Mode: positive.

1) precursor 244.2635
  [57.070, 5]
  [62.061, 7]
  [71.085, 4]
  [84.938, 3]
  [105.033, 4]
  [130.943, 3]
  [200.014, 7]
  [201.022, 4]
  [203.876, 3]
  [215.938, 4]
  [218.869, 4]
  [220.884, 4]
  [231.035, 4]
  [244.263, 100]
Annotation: C15H34NO+; most likely C15H33NO as [M+H]+. No structure assigned. Retention 15.8 min. Collision energy 32.

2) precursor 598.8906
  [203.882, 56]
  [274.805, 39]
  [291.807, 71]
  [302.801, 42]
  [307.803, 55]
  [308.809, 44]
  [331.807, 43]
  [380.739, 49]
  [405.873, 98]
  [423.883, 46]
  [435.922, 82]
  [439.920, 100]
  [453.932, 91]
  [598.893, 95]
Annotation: Reads as inorganic or metal-containing ion. Retention 15.8 min. Collision energy 32.

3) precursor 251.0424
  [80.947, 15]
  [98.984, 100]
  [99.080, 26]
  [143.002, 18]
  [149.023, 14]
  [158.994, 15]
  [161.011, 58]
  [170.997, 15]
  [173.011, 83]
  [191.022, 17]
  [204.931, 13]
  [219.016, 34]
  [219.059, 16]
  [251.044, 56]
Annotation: Reads as metal adduct ion. The spectrum may be mixed. Retention 15.7 min. Collision energy 32.

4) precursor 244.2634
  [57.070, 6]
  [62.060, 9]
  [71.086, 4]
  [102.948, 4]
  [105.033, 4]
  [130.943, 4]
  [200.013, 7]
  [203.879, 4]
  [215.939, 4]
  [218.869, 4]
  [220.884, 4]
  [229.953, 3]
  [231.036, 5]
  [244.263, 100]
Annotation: C15H34NO+; most likely C15H33NO as [M+H]+. No structure assigned. Retention 15.7 min. Collision energy 32.

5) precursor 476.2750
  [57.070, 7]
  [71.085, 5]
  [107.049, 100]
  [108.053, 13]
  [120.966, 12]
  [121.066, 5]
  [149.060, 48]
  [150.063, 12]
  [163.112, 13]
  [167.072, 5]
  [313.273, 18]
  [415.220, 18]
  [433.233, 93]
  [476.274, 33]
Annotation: Probably LPE 16:0, C21H44NO7P, as [M+Na]+. Retention 15.8 min. Collision energy 32.
Assigned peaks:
  476.274: C21H44NNaO7P+ (precursor)
  433.233: C19H39NaO7P+ (C2H5N lost)
  313.273: C19H37O3+ (C2H7NNaO4P lost)
  163.112: C11H15O+
  149.060: C9H9O2+
  121.066: C8H9O+
  107.049: C7H7O+
  71.085: C5H11+
  57.070: C4H9+

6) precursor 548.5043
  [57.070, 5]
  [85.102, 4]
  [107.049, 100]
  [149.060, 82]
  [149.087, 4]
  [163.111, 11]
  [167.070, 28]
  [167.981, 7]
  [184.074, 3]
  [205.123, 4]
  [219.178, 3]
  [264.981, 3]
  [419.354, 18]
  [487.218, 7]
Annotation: [M+NH4]+ of C35H62O3; probably Irganox 1076, CCCCCCCCCCCCCCCCCCOC(=O)CCc1cc(C(C)(C)C)c(O)c(C(C)(C)C)c1 or a near isomer. Likely class: Fatty Acyls. Retention 15.7 min. Collision energy 32.
Chance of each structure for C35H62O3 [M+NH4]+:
  Irganox 1076, CCCCCCCCCCCCCCCCCCOC(=O)CCc1cc(C(C)(C)C)c(O)c(C(C)(C)C)c1: 82%
  something else: 18%
Assigned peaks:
  167.070: C9H11O3+
  149.060: C9H9O2+
  107.049: C7H7O+
  57.070: C4H9+

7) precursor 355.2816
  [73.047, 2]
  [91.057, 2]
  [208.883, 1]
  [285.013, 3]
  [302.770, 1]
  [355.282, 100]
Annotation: Reads as siloxane background ion. This scan alone may not settle the call. Retention 15.7 min. Collision energy 32.

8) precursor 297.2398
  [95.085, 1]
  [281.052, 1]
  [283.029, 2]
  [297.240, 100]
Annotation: Best ion formula, uncertain: C16H34NaO3+. This ion alone may not settle the call. Retention 15.7 min. Collision energy 32.

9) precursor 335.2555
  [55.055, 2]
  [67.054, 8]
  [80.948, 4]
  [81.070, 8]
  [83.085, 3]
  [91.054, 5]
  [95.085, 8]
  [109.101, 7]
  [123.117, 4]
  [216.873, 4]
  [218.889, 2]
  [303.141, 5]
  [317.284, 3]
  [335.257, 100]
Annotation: Best ion formula, uncertain: C19H36NaO3+. This ion alone may not settle the call. The spectrum may be mixed. Retention 15.8 min. Collision energy 32.
Assigned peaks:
  335.257: C19H36NaO3+ (precursor)
  123.117: C9H15+
  109.101: C8H13+
  95.085: C7H11+
  91.054: C7H7+
  83.085: C6H11+
  81.070: C6H9+
  67.054: C5H7+
  55.055: C4H7+

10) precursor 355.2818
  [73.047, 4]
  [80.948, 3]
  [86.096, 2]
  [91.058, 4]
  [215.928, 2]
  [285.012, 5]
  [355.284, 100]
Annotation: Reads as siloxane background ion. Retention 15.8 min. Collision energy 32.

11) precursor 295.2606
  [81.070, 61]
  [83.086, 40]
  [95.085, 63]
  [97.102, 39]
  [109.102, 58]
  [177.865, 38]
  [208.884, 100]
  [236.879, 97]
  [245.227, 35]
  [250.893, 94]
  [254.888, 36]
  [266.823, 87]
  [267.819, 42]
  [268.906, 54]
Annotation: Reads as inorganic or metal-containing ion. This scan alone may not settle the call. The spectrum may be mixed. Retention 15.7 min. Collision energy 32.

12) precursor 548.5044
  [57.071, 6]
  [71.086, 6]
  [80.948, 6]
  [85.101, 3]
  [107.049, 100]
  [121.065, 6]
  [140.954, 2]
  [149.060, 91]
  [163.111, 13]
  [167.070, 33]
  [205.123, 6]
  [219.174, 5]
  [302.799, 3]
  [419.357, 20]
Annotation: [M+NH4]+ of C35H62O3; probably Irganox 1076, CCCCCCCCCCCCCCCCCCOC(=O)CCc1cc(C(C)(C)C)c(O)c(C(C)(C)C)c1 or a near isomer. Likely class: Fatty Acyls. Retention 15.8 min. Collision energy 32.
Chance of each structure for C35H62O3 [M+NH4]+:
  Irganox 1076, CCCCCCCCCCCCCCCCCCOC(=O)CCc1cc(C(C)(C)C)c(O)c(C(C)(C)C)c1: 83%
  something else: 17%
Assigned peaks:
  219.174: C15H23O+
  205.123: C13H17O2+
  167.070: C9H11O3+
  149.060: C9H9O2+
  121.065: C8H9O+
  107.049: C7H7O+
  71.086: C5H11+
  57.071: C4H9+

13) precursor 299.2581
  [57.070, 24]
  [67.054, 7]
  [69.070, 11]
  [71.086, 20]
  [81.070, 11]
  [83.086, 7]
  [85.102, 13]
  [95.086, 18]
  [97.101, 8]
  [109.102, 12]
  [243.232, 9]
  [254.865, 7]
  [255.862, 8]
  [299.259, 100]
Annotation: Probably MG 15:0, C18H36O4, as [M+H-H2O]+. Retention 15.7 min. Collision energy 32.
Assigned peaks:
  299.259: C18H35O3+ (precursor)
  243.232: C15H31O2+ (C3H4O lost)
  109.102: C8H13+ (C10H22O3 lost)
  97.101: C7H13+
  95.086: C7H11+
  85.102: C6H13+
  83.086: C6H11+
  81.070: C6H9+
  71.086: C5H11+
  69.070: C5H9+
  67.054: C5H7+
  57.070: C4H9+

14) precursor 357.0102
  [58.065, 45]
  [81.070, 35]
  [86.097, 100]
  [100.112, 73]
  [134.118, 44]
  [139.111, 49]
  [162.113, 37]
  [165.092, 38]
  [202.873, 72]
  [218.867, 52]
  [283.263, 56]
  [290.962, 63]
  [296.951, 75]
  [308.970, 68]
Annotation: Reads as inorganic or metal-containing ion. Retention 15.8 min. Collision energy 32.

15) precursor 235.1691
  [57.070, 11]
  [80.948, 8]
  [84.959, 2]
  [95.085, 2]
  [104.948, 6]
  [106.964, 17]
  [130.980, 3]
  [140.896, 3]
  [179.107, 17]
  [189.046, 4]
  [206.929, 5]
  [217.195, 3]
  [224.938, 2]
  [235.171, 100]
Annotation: Ion formula C15H23O2+; adduct and structure open. This scan alone may not settle the call. The spectrum may be mixed. Retention 15.8 min. Collision energy 32.

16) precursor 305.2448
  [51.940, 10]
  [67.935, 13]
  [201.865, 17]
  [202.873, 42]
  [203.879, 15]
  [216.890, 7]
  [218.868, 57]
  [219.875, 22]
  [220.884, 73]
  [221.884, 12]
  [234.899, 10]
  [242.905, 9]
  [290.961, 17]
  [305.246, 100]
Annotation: Ion formula C18H34NaO2+; adduct and structure open. This ion alone may not settle the call. Much of the strong signal is not assigned to this ion. The spectrum may be mixed. Retention 15.8 min. Collision energy 32.

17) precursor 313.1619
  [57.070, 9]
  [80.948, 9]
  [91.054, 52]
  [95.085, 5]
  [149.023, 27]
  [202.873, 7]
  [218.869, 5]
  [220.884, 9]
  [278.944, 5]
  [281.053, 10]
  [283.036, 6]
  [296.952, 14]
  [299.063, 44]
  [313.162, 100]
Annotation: Small ions: 95.085 C7H11+, 91.054 C7H7+, 57.070 C4H9+. Often a marker: 91.054 (benzyl or tropylium); isomers are possible. The spectrum may be mixed. Retention 15.8 min. Collision energy 32.

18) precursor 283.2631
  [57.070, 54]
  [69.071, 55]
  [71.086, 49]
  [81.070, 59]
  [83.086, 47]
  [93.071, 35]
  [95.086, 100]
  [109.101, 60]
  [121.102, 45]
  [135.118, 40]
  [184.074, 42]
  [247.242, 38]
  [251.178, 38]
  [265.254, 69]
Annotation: Losses from the precursor: 2 H2O to 247.242. Small ions: 109.101 C8H13+, 95.086 C7H11+, 83.086 C6H11+, 81.070 C6H9+, 71.086 C5H11+, 57.070 C4H9+. Retention 15.7 min. Collision energy 32.

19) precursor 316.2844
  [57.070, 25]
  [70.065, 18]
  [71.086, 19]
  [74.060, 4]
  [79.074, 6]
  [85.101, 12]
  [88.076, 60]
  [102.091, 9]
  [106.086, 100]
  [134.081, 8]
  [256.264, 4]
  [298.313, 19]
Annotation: C18H38NO3+; most likely C18H37NO3 as [M+H]+. No structure assigned. The spectrum may be mixed. Retention 15.8 min. Collision energy 32.
Chance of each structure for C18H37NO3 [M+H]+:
  N,N-bis(2-hydroxyethyl)tetradecanamide, CCCCCCCCCCCCCC(=O)N(CCO)CCO: 25%
  something else: 75%
Assigned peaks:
  256.264: C16H34NO+ (C2H4O2 lost)
  134.081: C5H12NO3+ (C13H26 lost)
  106.086: C4H12NO2+
  102.091: C5H12NO+
  88.076: C4H10NO+
  85.101: C6H13+
  74.060: C3H8NO+
  71.086: C5H11+
  70.065: C4H8N+
  57.070: C4H9+

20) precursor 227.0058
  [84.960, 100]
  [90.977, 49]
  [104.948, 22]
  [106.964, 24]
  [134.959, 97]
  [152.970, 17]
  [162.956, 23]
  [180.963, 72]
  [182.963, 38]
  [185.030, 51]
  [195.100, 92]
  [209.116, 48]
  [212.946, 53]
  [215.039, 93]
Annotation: No annotation. The spectrum may be mixed. Retention 15.8 min. Collision energy 32.

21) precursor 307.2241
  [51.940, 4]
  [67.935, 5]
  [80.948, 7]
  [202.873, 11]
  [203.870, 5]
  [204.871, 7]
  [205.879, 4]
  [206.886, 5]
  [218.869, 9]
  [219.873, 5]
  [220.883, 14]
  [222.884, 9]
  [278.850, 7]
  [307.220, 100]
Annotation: Not annotated. Retention 15.8 min. Collision energy 32.

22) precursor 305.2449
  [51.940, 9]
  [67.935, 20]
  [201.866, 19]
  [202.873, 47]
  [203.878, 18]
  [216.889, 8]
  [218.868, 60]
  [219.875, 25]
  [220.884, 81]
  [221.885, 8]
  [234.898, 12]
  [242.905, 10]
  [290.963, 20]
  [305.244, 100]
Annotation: Ion formula C18H34NaO2+; adduct and structure open. This ion alone may not settle the call. Much of the strong signal is not assigned to this ion. The spectrum may be mixed. Retention 15.7 min. Collision energy 32.

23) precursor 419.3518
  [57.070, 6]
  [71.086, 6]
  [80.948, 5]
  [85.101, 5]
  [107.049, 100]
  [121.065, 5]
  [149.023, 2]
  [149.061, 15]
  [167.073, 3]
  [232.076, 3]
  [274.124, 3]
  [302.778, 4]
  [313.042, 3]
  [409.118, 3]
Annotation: Best ion formula, uncertain: C27H47O3+. This scan alone may not settle the call. Retention 15.8 min. Collision energy 32.
Chance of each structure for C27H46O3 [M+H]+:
  octadecyl 3-(4-hydroxyphenyl)propanoate, CCCCCCCCCCCCCCCCCCOC(=O)CCc1ccc(O)cc1: 12%
  nonadecyl 2-(4-hydroxyphenyl)acetate, CCCCCCCCCCCCCCCCCCCOC(=O)Cc1ccc(O)cc1: 6%
  3-(4-octadecoxyphenyl)propanoic acid, CCCCCCCCCCCCCCCCCCOc1ccc(CCC(=O)O)cc1: 5%
  3-(4-hydroxyphenyl)propyl octadecanoate, CCCCCCCCCCCCCCCCCC(=O)OCCCc1ccc(O)cc1: 4%
  something else: 73%
Assigned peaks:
  149.061: C9H9O2+
  121.065: C8H9O+
  107.049: C7H7O+
  85.101: C6H13+
  71.086: C5H11+
  57.070: C4H9+

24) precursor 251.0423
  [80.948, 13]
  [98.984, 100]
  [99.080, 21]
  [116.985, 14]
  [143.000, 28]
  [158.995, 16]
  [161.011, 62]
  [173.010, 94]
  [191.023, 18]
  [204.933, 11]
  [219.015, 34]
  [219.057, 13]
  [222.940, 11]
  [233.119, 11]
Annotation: Reads as metal adduct ion. The spectrum may be mixed. Retention 15.8 min. Collision energy 32.

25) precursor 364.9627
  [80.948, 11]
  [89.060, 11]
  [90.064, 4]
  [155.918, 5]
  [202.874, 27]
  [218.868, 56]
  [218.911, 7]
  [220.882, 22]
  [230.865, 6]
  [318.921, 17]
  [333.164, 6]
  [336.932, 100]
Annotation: Reads as inorganic or metal-containing ion. Retention 15.8 min. Collision energy 32.

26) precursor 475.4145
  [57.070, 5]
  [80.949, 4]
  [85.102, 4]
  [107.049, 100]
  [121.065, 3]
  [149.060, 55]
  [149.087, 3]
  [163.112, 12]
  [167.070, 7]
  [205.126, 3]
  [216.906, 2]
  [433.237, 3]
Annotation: [M+H]+ of C31H54O3; probably octadecyl 3-(3-tert-butyl-4-hydroxyphenyl)propanoate, CCCCCCCCCCCCCCCCCCOC(=O)CCc1ccc(O)c(C(C)(C)C)c1 or a near isomer. Likely class: Fatty Acyls. Retention 15.8 min. Collision energy 32.
Chance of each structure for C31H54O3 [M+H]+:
  octadecyl 3-(3-tert-butyl-4-hydroxyphenyl)propanoate, CCCCCCCCCCCCCCCCCCOC(=O)CCc1ccc(O)c(C(C)(C)C)c1: 71%
  tetradecyl 3-(3,5-ditert-butyl-4-hydroxyphenyl)propanoate, CCCCCCCCCCCCCCOC(=O)CCc1cc(C(C)(C)C)c(O)c(C(C)(C)C)c1: 4%
  something else: 25%
Assigned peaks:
  167.070: C9H11O3+
  163.112: C11H15O+
  149.060: C9H9O2+
  107.049: C7H7O+
  85.102: C6H13+
  57.070: C4H9+

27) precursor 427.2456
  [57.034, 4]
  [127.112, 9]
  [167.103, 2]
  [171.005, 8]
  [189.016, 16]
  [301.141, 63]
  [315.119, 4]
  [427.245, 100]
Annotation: C24H36NaO5+; most likely C24H36O5 as [M+Na]+. No structure assigned. Likely class: Benzene and substituted derivatives. Retention 15.7 min. Collision energy 32.
Chance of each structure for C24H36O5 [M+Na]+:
  2-O-octanoyl 1-O-octyl benzene-1,2-dicarboxylate, CCCCCCCCOC(=O)c1ccccc1C(=O)OC(=O)CCCCCCC: 11%
  CCCCC(CC)COC(=O)c1ccccc1C(=O)OCC(CC)CCC(C)=O (in silico): 6%
  something else: 83%
Assigned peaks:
  427.245: C24H36NaO5+ (precursor)
  301.141: C16H22NaO4+ (C8H14O lost)
  189.016: C8H6NaO4+
  127.112: C8H15O+
  57.034: C3H5O+

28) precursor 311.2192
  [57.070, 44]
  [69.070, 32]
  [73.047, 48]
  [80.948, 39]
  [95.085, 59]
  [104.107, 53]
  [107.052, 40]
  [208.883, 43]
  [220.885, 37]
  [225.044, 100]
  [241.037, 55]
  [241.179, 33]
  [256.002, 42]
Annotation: Best ion formula, uncertain: C16H32NaO4+. This scan alone may not settle the call. The spectrum may be mixed. Retention 15.7 min. Collision energy 32.

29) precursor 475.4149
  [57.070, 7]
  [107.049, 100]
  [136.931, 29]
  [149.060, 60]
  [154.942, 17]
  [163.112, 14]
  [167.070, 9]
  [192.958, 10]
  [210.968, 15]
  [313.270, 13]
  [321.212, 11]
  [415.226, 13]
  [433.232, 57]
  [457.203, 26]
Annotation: Best ion formula, uncertain: C31H55O3+. This scan alone may not settle the call. Retention 15.7 min. Collision energy 32.

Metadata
Sample origin: Homo sapiens
Mass spectrometer: Thermo Q Exactive HF-X Orbitrap
Sample: material: seminal plasma; clinical group: normal semen quality; birth outcome: Live birth; chromatography: Reversed phase; Acquity UPLC HSS T3 C18 (100 x 2.1mm, 1.8um)
Study: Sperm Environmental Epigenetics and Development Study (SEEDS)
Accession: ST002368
